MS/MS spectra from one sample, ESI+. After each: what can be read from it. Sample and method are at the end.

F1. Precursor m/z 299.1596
dominant (above 30% of base peak)	299.1609 [C14H23N2O5+ (precursor)]
intermediate (10-30%)	55.0548 [C4H7+] 101.0597 [C5H9O2+] 156.1019 [C8H14NO2+] 199.1079 [C9H15N2O3+] 281.1494 [C14H21N2O4+ loss of H2O] 282.1344 [C14H20NO5+ loss of NH3]
minor (below 10%)	70.0654 [C4H8N+] 83.0491 [C5H7O+] 84.0810 [C5H10N+] 87.0442 [C4H7O2+] 109.0759 [C6H9N2+] 110.0716 116.0706 [C5H10NO2+] 121.0647 [C8H9O+] 126.0915 [C7H12NO+] 136.0620 136.0748 [C8H10NO+] 138.0914 [C8H12NO+] 151.0873 [C8H11N2O+] 152.0713 [C8H10NO2+] 163.0865 [C9H11N2O+] 181.0969 [C9H13N2O2+] 209.1289 [C11H17N2O2+ loss of C3H6O3] 239.1008 252.1712 263.1386 [C14H19N2O3+ loss of 2 H2O] 281.1145
Interpretation: Best ion formula, uncertain: C14H23N2O5+. This scan alone may not settle the call. (p = 0.86). It comes off at 21 s.

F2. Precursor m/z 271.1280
dominant (above 30% of base peak)	271.1294 [C12H19N2O5+ (precursor)]
intermediate (10-30%)	70.0656 [C4H8N+] 84.0809 [C5H10N+] 110.0714 128.0706 [C6H10NO2+] 198.9857 253.1203
minor (below 10%)	55.0548 [C4H7+] 87.0441 [C4H7O2+] 101.0597 [C5H9O2+] 116.0707 [C5H10NO2+] 121.0647 [C8H9O+] 122.0711 126.0913 [C7H12NO+] 130.0862 [C6H12NO2+] 141.0661 [C6H9N2O2+] 154.9417 155.0817 [C7H11N2O2+] 164.0703 [C9H10NO2+] 170.0802 171.0771 [C7H11N2O3+] 172.9523 175.1190 180.9746 182.0803 [C9H12NO3+ loss of C3H7NO2] 211.1074 [C10H15N2O3+ loss of C2H4O2] 224.0902 252.9191
Interpretation: Best ion formula, uncertain: C12H19N2O5+. This scan alone may not settle the call. (p = 0.69). It comes off at 21 s.

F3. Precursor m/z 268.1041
dominant (above 30% of base peak)	136.0618 [C5H6N5+ protonated adenine] 150.0551 [C8H8NO2+]
intermediate (10-30%)	151.0586
minor (below 10%)	55.0548 101.0597 [C5H9O2+] 110.0713 [C5H8N3+] 122.0603 152.0571 268.1046 [C10H14N5O4+ (precursor)]
Interpretation: Likely Adenosine, Nc1ncnc2c1ncn2C1OC(CO)C(O)C1O (C10H13N5O4, [M+H]+). Class: Purine nucleosides. (p = 0.75). It comes off at 23 s.
Structure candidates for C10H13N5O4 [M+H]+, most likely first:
Adenosine, Nc1ncnc2c1ncn2C1OC(CO)C(O)C1O (0.75)
something else (0.25)

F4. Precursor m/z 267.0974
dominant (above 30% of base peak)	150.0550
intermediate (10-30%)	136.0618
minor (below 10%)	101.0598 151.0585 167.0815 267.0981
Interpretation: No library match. Tentative formulas, best first: C12H15N2O5+ (70% of fragment height). The first would be C12H14N2O5 as [M+H]+. It comes off at 23 s.

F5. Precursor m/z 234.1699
dominant (above 30% of base peak)	118.0862 [C5H12NO2+] 216.1595 [C11H22NO3+ loss of H2O] 234.1701 [C11H24NO4+ (precursor)]
intermediate (10-30%)	99.0805 [C6H11O+] 100.0757 [C5H10NO+] 101.0597 [C5H9O2+] 116.1070 [C6H14NO+] 154.9415 172.9523 174.1127 [C8H16NO3+ loss of C3H8O] 198.1487 [C11H20NO2+ loss of 2 H2O]
minor (below 10%)	55.0548 [C4H7+] 57.0340 [C3H5O+] 69.0702 [C5H9+] 81.0700 [C6H9+] 83.0492 [C5H7O+] 86.0966 [C5H12N+] 98.0965 [C6H12N+] 136.9311 138.0917 [C8H12NO+ loss of C3H12O3] 156.1019 [C8H14NO2+ loss of C3H10O2] 160.0972 [C7H14NO3+ loss of C4H10O] 170.1176 [C9H16NO2+ loss of C2H8O2] 180.1387 [C11H18NO+ loss of 3 H2O] 188.1283 [C9H18NO3+ loss of C2H6O] 190.9630 216.1236 217.1627
Interpretation: Likely formula C11H23NO4 ([M+H]+, ion C11H24NO4+). (p = 0.72). It comes off at 24 s.

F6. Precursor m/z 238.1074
dominant (above 30% of base peak)	101.0599 [C5H9O2+] 138.0553 [C7H8NO2+] 238.1071 [C12H16NO4+ (precursor)]
intermediate (10-30%)	55.0547 [C4H7+] 108.0806 [C7H10N+] 136.0753 [C8H10NO+] 137.0705 138.0913 [C8H12NO+] 152.0707 [C8H10NO2+ loss of C4H6O2] 220.0972 [C12H14NO3+ loss of H2O]
minor (below 10%)	70.0655 [C4H8N+] 72.0813 [C4H10N+] 79.0380 83.0494 [C5H7O+] 84.0449 [C4H6NO+] 84.0808 [C5H10N+] 87.0442 [C4H7O2+] 109.0646 [C7H9O+] 120.0441 [C7H6NO+] 123.0446 [C7H7O2+] 139.0867 164.0336 [C8H6NO3+ loss of C4H10O] 165.0545 [C9H9O3+ loss of C3H7NO] 182.0796 191.1189 192.1012 [C11H14NO2+ loss of CH2O2] 193.0966 219.1121
Interpretation: Likely formula C12H15NO4 ([M+H]+, ion C12H16NO4+). (p = 0.80). It comes off at 25 s.

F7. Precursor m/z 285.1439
dominant (above 30% of base peak)	285.1441 [C13H21N2O5+ (precursor)]
intermediate (10-30%)	84.0809 [C5H10N+] 142.0864 [C7H12NO2+]
minor (below 10%)	69.0701 [C5H9+] 70.0655 [C4H8N+] 72.0811 [C4H10N+] 87.0443 [C4H7O2+] 101.0597 [C5H9O2+] 110.0604 [C6H8NO+] 110.0713 112.0760 [C6H10NO+] 116.0710 [C5H10NO2+] 118.0863 [C5H12NO2+] 124.0756 [C7H10NO+] 128.0703 [C6H10NO2+] 152.0572 [C7H8N2O2+•] 152.0697 [C8H10NO2+] 153.0407 156.0755 164.1066 [C10H14NO+] 164.9306 165.1771 172.9522 185.0936 199.1077 [C9H15N2O3+ loss of C4H6O2] 225.1243 [C11H17N2O3+ loss of C2H4O2] 267.1342 [C13H19N2O4+ loss of H2O] 268.1300
Interpretation: Best ion formula, uncertain: C13H21N2O5+. Class: Carboxylic acids and derivatives. This scan alone may not settle the call. (p = 0.77). It comes off at 26 s.

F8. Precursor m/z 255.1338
dominant (above 30% of base peak)	255.1336 [C12H19N2O4+ (precursor)]
intermediate (10-30%)	70.0653 [C4H8N+] 155.0818 [C7H11N2O2+] 169.0975 [C8H13N2O2+ loss of C4H6O2]
minor (below 10%)	55.0547 [C4H7+] 69.0450 [C3H5N2+] 72.0811 [C4H10N+] 83.0493 [C5H7O+] 84.0807 [C5H10N+] 86.0603 [C4H8NO+] 87.0442 [C4H7O2+] 101.0594 [C5H9O2+] 110.0713 136.0753 [C8H10NO+] 137.0704 [C7H9N2O+] 138.0548 [C7H8NO2+] 149.0714 [C8H9N2O+] 152.0699 [C8H10NO2+] 156.0651 [C7H10NO3+ loss of C5H9NO] 156.1018 [C8H14NO2+ loss of C4H5NO2] 164.0710 [C9H10NO2+ loss of C3H9NO2] 182.0389 195.1131 [C10H15N2O2+ loss of C2H4O2] 209.0916 [C10H13N2O3+ loss of C2H6O] 209.1281 [C11H17N2O2+ loss of CH2O2] 237.0885 237.1229 [C12H17N2O3+ loss of H2O] 238.1067 [C12H16NO4+ loss of NH3]
Interpretation: Ion formula C12H19N2O4+; adduct and structure open. This scan alone may not settle the call. (p = 0.95). It comes off at 26 s.

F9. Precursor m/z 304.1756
dominant (above 30% of base peak)	304.1758 [C14H26NO6+ (precursor)]
intermediate (10-30%)	101.0595 [C5H9O2+] 110.0714 286.1650 [C14H24NO5+ loss of H2O]
minor (below 10%)	64.9441 70.0655 [C4H8N+] 84.0807 [C5H10N+] 86.0966 [C5H12N+] 87.0439 [C4H7O2+] 91.8813 98.0598 [C5H8NO+] 100.0759 [C5H10NO+] 102.9914 112.0757 [C6H10NO+] 118.0864 [C5H12NO2+] 121.9070 128.0709 [C6H10NO2+] 130.0863 [C6H12NO2+] 168.1015 [C9H14NO2+] 204.0681 268.1538 [C14H22NO4+ loss of 2 H2O]
Interpretation: Best ion formula, uncertain: C14H26NO6+. (p = 0.70). It comes off at 26 s.

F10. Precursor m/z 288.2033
dominant (above 30% of base peak)	70.0655 [C4H8N+] 175.1192 [C6H15N4O2+] 270.1699 288.2041 [C12H26N5O3+ (precursor)]
intermediate (10-30%)	60.0561 84.0810 [C5H10N+] 86.0967 [C5H12N+] 101.0598 [C5H9O2+] 112.0759 [C6H10NO+] 112.0872 [C5H10N3+] 116.0710 [C5H10NO2+] 126.0911 [C7H12NO+] 144.1016 [C7H14NO2+] 158.0927 [C6H12N3O2+] 196.1082 [C9H14N3O2+ loss of C3H12N2O] 244.1545 271.1759 [C12H23N4O3+ loss of NH3]
minor (below 10%)	55.0548 [C4H7+] 88.9495 91.8668 102.1180 115.0866 [C5H11N2O+] 130.0865 [C6H12NO2+] 140.1067 [C8H14NO+] 156.1129 [C7H14N3O+] 177.8816 226.1416 228.1257
Interpretation: Likely formula C12H25N5O3 ([M+H]+, ion C12H26N5O3+). Class: Carboxylic acids and derivatives. (p = 0.89). It comes off at 26 s.
Structure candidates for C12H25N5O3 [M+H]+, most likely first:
Arginylleucine, CC(C)CC(NC(=O)C(N)CCCNC(=N)N)C(=O)O (0.07)
CCC(C)C(NC(=O)C(N)CCCN=C(N)N)C(=O)O (0.04)
something else (0.89)

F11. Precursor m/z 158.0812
dominant (above 30% of base peak)	158.0813 [C7H12NO3+ (precursor)]
intermediate (10-30%)	112.0757 [C6H10NO+ loss of CH2O2] 140.0708 [C7H10NO2+ loss of H2O]
minor (below 10%)	55.0184 55.9349 56.9652 58.0656 [C3H8N+] 69.0702 [C5H9+ loss of C2H3NO3] 70.0657 [C4H8N+ loss of C3H4O3] 84.0810 [C5H10N+ loss of C2H2O3] 88.0759 [C4H10NO+ loss of C3H2O2] 97.0077 98.0600 [C5H8NO+ loss of C2H4O2] 98.0966 106.9923 111.0549 112.1120 113.0711 113.0786 114.0550 [C5H8NO2+ loss of C2H4O] 125.0025 128.9508 130.0862 135.9459 140.1069 146.9617 153.9565
Interpretation: Likely formula C7H11NO3 ([M+H]+, ion C7H12NO3+). (p = 0.83). It comes off at 27 s.

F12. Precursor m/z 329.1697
dominant (above 30% of base peak)	329.1705 [C15H25N2O6+ (precursor)]
intermediate (10-30%)	72.0811 [C4H10N+] 116.0707 [C5H10NO2+] 136.0618
minor (below 10%)	55.0551 [C4H7+] 65.9668 70.0655 [C4H8N+] 84.0810 [C5H10N+] 101.0596 [C5H9O2+] 111.0552 [C5H7N2O+] 130.0862 [C6H12NO2+] 138.0921 [C8H12NO+] 209.0932 211.1087 [C10H15N2O3+] 218.0999 256.7379
Interpretation: Best ion formula, uncertain: C15H25N2O6+. This scan alone may not settle the call. (p = 0.75). It comes off at 27 s.

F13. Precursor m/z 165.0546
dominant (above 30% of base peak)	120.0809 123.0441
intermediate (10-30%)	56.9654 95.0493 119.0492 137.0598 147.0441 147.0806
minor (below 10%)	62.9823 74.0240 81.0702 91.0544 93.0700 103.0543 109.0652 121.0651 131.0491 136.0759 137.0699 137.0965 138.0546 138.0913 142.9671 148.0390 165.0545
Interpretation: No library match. No confident formula. Losses from the precursor: H2O to 147.0441, CO to 137.0598, C2H2O to 123.0441, CH2O2 to 119.0492. By mass alone: 137.0598 C8H9O2+, 123.0441 C7H7O2+, 121.0651 C8H9O+, 95.0493 C6H7O+, 91.0544 C7H7+. It comes off at 27 s.

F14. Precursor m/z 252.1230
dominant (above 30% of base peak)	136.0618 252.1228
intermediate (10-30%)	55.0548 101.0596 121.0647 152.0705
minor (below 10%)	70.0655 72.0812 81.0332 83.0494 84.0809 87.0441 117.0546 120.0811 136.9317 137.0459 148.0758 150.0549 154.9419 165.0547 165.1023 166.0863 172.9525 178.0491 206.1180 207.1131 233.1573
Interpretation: Best ion formula, uncertain: C13H18NO4+. This scan alone may not settle the call. It comes off at 28 s.

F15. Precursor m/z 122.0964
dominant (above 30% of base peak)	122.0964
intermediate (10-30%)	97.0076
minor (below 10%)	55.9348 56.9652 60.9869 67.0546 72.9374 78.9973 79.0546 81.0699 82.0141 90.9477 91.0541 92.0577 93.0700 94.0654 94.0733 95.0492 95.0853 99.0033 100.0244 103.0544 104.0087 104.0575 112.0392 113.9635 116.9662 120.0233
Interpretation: Best ion formula, uncertain: C8H12N+. This scan alone may not settle the call. It comes off at 28 s.

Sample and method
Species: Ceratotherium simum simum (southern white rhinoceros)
Mass spectrometer: Q Exactive
This injection: setting: zoo; extract: methanol-water (1:1); sex: female; latitude and longitude as deposited: 32.88 N, 117.23 W; material: feces; health: healthy; method: C18 reverse phase, positive ESI, Q Exactive
Study: SD Zoo - Rhino fecal samples 2019
